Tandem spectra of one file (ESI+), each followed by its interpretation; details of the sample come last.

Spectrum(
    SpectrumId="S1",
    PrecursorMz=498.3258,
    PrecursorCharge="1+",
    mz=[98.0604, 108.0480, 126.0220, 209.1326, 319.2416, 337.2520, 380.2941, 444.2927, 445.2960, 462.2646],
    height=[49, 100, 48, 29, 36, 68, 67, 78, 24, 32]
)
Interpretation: [M+H]+ of C27H47NO5S, probably CC(CCC(=O)NCCS(C)=O)C1CCC2C3C(O)CC4CC(O)CCC4(C)C3CC(O)C12C. Likely class: Steroids and steroid derivatives. (p = 0.71). Retention time: 2.6 min.
Candidates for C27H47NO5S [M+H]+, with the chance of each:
- CC(CCC(=O)NCCS(C)=O)C1CCC2C3C(O)CC4CC(O)CCC4(C)C3CC(O)C12C: 0.71
- other: 0.29
Peaks:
- 98.0604: C5H8NO+
- 108.0480: C3H10NOS+
- 126.0220: C2H8NO3S+
- 209.1326: C16H17+
- 319.2416: C24H31+
- 337.2520: C24H33O+
- 380.2941: C26H38NO+
- 444.2927: C27H42NO2S+

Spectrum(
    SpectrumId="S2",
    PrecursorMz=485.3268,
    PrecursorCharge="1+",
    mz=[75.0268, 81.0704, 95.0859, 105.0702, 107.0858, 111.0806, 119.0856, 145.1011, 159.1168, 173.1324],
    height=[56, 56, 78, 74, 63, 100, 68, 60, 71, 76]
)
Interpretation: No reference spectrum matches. Formula: undetermined. Fragments with one fitting formula: 173.1324 C13H17+, 159.1168 C12H15+, 145.1011 C11H13+, 119.0856 C9H11+, 107.0858 C8H11+, 105.0702 C8H9+, 95.0859 C7H11+, 81.0704 C6H9+. Retention time: 2.6 min.

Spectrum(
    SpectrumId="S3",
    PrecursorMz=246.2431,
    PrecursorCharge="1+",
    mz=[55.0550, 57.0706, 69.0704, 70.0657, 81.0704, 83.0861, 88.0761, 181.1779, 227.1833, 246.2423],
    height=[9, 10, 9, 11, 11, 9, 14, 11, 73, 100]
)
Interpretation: Ion C14H32NO2+, likely [M+NH4]+ of C14H28O2; structure open. Retention time: 2.6 min.

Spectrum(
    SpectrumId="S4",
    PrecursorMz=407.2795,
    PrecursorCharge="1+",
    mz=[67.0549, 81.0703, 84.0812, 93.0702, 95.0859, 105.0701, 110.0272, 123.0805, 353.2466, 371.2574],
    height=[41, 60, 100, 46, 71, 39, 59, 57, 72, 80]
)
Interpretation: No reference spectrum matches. Formula: undetermined. Fragments with one fitting formula: 105.0701 C8H9+, 95.0859 C7H11+, 93.0702 C7H9+, 84.0812 C5H10N+, 81.0703 C6H9+, 67.0549 C5H7+. Retention time: 2.6 min.

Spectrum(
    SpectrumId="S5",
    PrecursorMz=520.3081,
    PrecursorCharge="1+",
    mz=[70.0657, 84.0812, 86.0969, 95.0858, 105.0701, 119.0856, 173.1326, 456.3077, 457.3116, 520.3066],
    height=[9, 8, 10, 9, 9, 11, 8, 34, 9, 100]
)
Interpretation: Tentatively CC(CCC(=O)NCCS(C)=O)C1CCC2C3C(O)CC4CC(O)CCC4(C)C3CC(O)C12C (C27H47NO5S, [M+Na]+). Likely class: Steroids and steroid derivatives. Another ion of the same compound would help confirm this. (p = 0.56). Retention time: 2.6 min.
Peaks:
- 70.0657: C4H8N+
- 84.0812: C5H10N+
- 86.0969: C5H12N+
- 95.0858: C7H11+
- 105.0701: C8H9+
- 119.0856: C9H11+
- 173.1326: C13H17+
- 456.3077: C26H43NNaO4+
- 520.3066: C27H47NNaO5S+ precursor

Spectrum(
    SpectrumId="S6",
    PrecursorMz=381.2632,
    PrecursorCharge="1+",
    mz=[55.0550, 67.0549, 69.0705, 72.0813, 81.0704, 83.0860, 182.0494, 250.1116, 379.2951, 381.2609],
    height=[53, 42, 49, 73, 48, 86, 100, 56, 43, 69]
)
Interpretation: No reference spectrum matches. Formula: undetermined. Fragments with one fitting formula: 83.0860 C6H11+, 81.0704 C6H9+, 72.0813 C4H10N+, 69.0705 C5H9+, 67.0549 C5H7+, 55.0550 C4H7+. Retention time: 2.6 min.

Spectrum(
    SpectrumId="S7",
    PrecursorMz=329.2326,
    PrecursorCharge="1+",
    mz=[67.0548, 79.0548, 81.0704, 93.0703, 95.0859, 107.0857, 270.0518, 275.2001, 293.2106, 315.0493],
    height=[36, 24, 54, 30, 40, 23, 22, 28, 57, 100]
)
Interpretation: Best ion formula, uncertain: C18H33O5+. (p = 0.54). Retention time: 2.6 min.
Peaks:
- 67.0548: C5H7+
- 79.0548: C6H7+
- 81.0704: C6H9+
- 93.0703: C7H9+
- 95.0859: C7H11+
- 107.0857: C8H11+
- 275.2001: C18H27O2+
- 293.2106: C18H29O3+

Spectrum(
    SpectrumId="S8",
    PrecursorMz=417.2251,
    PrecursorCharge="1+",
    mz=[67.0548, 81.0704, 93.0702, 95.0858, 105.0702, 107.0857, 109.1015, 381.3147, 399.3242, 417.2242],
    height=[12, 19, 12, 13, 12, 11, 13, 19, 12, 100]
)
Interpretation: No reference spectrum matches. Formula: undetermined. Fragments with one fitting formula: 109.1015 C8H13+, 107.0857 C8H11+, 105.0702 C8H9+, 95.0858 C7H11+, 93.0702 C7H9+, 81.0704 C6H9+, 67.0548 C5H7+. Retention time: 2.6 min.

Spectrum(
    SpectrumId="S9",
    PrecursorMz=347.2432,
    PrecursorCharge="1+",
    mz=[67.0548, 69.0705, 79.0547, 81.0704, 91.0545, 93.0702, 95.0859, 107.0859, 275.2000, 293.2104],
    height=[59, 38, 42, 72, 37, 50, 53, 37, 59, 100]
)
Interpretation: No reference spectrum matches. Formula: undetermined. Fragments with one fitting formula: 107.0859 C8H11+, 95.0859 C7H11+, 93.0702 C7H9+, 91.0545 C7H7+, 81.0704 C6H9+, 79.0547 C6H7+, 69.0705 C5H9+, 67.0548 C5H7+. Retention time: 2.6 min.

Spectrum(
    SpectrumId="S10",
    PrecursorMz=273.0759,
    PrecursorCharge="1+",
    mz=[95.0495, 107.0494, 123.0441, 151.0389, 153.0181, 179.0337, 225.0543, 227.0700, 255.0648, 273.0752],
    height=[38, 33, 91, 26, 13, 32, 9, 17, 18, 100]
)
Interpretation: Tentatively BIDD:ER0071, O=C1c2c(O)cc(O)cc2OCC1c1ccc(O)cc1 (C15H12O5, [M+H]+). Likely class: Isoflavonoids. (p = 0.52). Retention time: 2.6 min.
Candidates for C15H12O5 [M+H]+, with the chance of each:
- BIDD:ER0071, O=C1c2c(O)cc(O)cc2OCC1c1ccc(O)cc1: 0.52
- 6-Hydroxydihydrodaidzein, O=C1c2cc(O)c(O)cc2OCC1c1ccc(O)cc1: 0.18
- 8-Hydroxydihydrodaidzein, O=C1c2ccc(O)c(O)c2OCC1c1ccc(O)cc1: 0.05
- 7,8-dihydroxy-3-(4-hydroxyphenyl)-3,4-dihydrochromen-2-one, O=C1Oc2c(ccc(O)c2O)CC1c1ccc(O)cc1: 0.04
- other: 0.21
Peaks:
- 95.0495: C6H7O+
- 107.0494: C7H7O+
- 123.0441: C7H7O2+
- 151.0389: C8H7O3+
- 153.0181: C7H5O4+
- 179.0337: C9H7O4+
- 225.0543: C14H9O3+
- 227.0700: C14H11O3+
- 255.0648: C15H11O4+
- 273.0752: C15H13O5+ precursor

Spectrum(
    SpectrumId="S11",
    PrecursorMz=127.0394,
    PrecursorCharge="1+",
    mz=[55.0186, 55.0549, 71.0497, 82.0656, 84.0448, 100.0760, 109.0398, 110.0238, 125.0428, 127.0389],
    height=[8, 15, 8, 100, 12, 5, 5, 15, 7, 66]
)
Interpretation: Best ion formula, uncertain: C6H7O3+. Much of the strong signal is not assigned to this ion. Retention time: 2.6 min.

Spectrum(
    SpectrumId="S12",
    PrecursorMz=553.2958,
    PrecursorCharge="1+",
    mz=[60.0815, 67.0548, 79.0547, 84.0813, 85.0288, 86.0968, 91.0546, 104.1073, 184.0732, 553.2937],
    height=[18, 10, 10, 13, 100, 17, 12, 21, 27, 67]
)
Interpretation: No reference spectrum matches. Formula: undetermined. Fragments with one fitting formula: 104.1073 C5H14NO+, 91.0546 C7H7+, 86.0968 C5H12N+, 85.0288 C4H5O2+, 84.0813 C5H10N+, 79.0547 C6H7+, 67.0548 C5H7+, 60.0815 C3H10N+. Retention time: 2.6 min.

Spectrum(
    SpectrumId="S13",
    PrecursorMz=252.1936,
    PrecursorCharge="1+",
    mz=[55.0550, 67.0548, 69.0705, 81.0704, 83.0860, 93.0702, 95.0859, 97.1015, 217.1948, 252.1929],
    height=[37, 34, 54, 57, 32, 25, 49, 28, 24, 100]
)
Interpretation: Ion C13H27NNaO2+, likely [M+Na]+ of C13H27NO2; structure open. Likely class: Fatty Acyls. Another ion of the same compound would help confirm this. (p = 0.76). Retention time: 2.6 min.
Peaks:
- 55.0550: C4H7+
- 67.0548: C5H7+
- 69.0705: C5H9+
- 81.0704: C6H9+
- 83.0860: C6H11+
- 93.0702: C7H9+
- 95.0859: C7H11+
- 97.1015: C7H13+
- 252.1929: C13H27NNaO2+ precursor

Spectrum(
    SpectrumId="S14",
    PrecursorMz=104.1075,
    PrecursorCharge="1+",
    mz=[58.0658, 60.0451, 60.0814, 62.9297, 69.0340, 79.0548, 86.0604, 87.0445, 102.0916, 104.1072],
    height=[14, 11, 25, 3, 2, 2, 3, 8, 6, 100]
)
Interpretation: Best ion formula, uncertain: C5H14NO+. (p = 0.83). Retention time: 2.6 min.
Peaks:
- 58.0658: C3H8N+
- 60.0451: C2H6NO+
- 60.0814: C3H10N+
- 104.1072: C5H14NO+ precursor

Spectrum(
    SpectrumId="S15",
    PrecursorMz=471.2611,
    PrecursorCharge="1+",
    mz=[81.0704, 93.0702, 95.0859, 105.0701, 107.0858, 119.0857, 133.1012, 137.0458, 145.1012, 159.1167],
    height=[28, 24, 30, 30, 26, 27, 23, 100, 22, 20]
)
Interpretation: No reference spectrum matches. Ranked ion formulas (unconfirmed): C25H35N4O5+, score 0.33. Fragments with one fitting formula: 159.1167 C12H15+, 145.1012 C11H13+, 133.1012 C10H13+, 119.0857 C9H11+, 107.0858 C8H11+, 105.0701 C8H9+, 95.0859 C7H11+, 93.0702 C7H9+, 81.0704 C6H9+. Retention time: 2.6 min.

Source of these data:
Source: Mus musculus
MS platform: Q Exactive Plus
Run details: time: 10 days of treatment; health: acute Chagas disease (T. cruzi infected); material: large intestine tissue; intestine segment position: A; treatment: vehicle
Title: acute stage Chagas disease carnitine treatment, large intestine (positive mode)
